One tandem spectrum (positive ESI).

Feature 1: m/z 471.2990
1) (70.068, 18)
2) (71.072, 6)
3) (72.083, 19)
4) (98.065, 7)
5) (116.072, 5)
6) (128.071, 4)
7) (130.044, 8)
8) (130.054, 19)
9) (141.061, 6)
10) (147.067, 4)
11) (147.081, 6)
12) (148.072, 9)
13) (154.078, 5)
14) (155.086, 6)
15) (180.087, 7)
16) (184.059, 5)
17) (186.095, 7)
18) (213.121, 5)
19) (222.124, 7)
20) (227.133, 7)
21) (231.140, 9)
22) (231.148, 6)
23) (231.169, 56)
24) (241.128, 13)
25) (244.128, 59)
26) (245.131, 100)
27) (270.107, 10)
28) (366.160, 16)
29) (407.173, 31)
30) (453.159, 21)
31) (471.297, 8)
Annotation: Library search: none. Formula: undetermined. By mass alone: 155.086 C12H11+, 116.072 C5H10NO2+. Retention time: 3.5 min.

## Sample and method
Source given for the study: vinegar
Acquired on: Agilent 5977B,  TripleTOF5600
Material: commercial vinegar
Data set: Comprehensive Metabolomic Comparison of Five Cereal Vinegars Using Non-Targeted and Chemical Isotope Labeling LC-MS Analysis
